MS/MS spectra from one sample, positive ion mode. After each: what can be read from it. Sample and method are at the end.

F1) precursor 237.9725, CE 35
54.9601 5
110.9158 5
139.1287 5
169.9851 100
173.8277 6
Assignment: Likely inorganic or metal-containing ion. RT 9.5 min.

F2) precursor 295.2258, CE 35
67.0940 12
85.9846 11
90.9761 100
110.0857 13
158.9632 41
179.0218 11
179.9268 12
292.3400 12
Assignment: Tentative composition C18H31O3+. This scan alone may not settle the call. Some main peaks are unassigned, so the spectrum may be mixed. The spectrum may be mixed. RT 9.6 min.

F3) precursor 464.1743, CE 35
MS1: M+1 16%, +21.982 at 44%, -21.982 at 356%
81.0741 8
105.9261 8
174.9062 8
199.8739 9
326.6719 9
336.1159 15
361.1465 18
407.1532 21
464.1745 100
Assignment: C18H27N5NaO8+; most likely C18H27N5O8 as [M+Na]+. No structure assigned. Another ion of the same compound would help confirm this. RT 9.4 min.

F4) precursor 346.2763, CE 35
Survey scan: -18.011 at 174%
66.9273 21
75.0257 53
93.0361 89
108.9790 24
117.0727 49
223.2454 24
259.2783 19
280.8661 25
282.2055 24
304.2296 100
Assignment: Losses from the precursor: C3H6 to 304.2296. Ranked ion formulas (unconfirmed): C19H40NO2S+, score 0.10. RT 9.6 min.

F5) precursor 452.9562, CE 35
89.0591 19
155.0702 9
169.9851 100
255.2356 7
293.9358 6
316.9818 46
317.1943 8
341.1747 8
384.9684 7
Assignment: Likely inorganic or metal-containing ion. The spectrum may be mixed. RT 9.5 min.

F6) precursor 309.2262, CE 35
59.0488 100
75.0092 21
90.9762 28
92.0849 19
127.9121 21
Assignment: [M+H]+ of C15H32O6; best candidate, uncertain: PPG (5), CC(O)COC(C)COC(C)COC(C)COC(C)CO. The spectrum may be mixed. RT 9.6 min.
Possible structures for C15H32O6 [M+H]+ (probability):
PPG (5), CC(O)COC(C)COC(C)COC(C)COC(C)CO, p=62%
1,2,3-Tris((1-ethoxy)ethoxy)propane, CCOC(C)OCC(COC(C)OCC)OC(C)OCC, p=4%
not listed, p=34%

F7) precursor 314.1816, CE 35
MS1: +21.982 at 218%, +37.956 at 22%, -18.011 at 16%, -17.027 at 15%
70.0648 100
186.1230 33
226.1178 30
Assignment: Tentative composition C13H24N5O4+. RT 9.6 min.

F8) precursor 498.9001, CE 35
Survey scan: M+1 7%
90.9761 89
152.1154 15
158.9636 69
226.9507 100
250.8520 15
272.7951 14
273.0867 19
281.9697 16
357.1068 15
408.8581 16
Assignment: Probably not a sample metabolite as such: salt cluster ion, C7H3O10F6Na6+. RT 9.6 min.

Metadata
Organism: Homo sapiens
MS platform: Obitrap ID-X Tribrid
Sample: decomposition stage: Fresh; time: 2-10 days (fresh, pre-placement); material: tibial bone; method: HILIC, positive ESI, metabolomics; clinical group: deceased body donor
Project: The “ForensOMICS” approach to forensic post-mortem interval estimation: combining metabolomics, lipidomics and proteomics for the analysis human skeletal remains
